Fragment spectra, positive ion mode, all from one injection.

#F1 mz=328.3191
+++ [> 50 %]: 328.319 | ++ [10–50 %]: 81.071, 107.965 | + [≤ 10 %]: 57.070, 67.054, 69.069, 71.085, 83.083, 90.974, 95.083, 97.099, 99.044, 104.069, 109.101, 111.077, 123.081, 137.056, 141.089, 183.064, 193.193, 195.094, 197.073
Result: Best ion formula, uncertain: C20H42NO2+. Retention time: 1038 s.

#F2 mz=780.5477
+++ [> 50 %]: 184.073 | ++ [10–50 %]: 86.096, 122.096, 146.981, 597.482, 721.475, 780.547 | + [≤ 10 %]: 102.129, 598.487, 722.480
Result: Best ion formula, uncertain: C42H80NNaO8P+. Class: Glycerophospholipids. Retention time: 1040 s.
Peak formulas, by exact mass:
780.547 = C42H80NNaO8P+ (precursor)
721.475 = C39H71NaO8P+ (loss of C3H9N)
146.981 = C2H5NaO4P+
122.096 = C8H12N+
86.096 = C5H12N+

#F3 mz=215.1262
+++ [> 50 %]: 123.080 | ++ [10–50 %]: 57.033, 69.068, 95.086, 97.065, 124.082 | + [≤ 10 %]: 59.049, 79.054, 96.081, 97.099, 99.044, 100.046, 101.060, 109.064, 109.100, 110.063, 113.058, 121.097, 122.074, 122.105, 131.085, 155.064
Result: Likely formula C11H18O4 ([M+H]+, ion C11H19O4+). Retention time: 1043 s.
Peak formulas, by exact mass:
131.085 = C10H11+ (loss of CH8O4)
123.080 = C8H11O+ (loss of C3H8O3)
109.100 = C8H13+
109.064 = C7H9O+
101.060 = C5H9O2+
99.044 = C5H7O2+
97.065 = C6H9O+
95.086 = C7H11+
79.054 = C6H7+
59.049 = C3H7O+
57.033 = C3H5O+

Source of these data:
Study organism: Homo sapiens
MS platform: 6545 Q-TOF LC/MS
Dataset: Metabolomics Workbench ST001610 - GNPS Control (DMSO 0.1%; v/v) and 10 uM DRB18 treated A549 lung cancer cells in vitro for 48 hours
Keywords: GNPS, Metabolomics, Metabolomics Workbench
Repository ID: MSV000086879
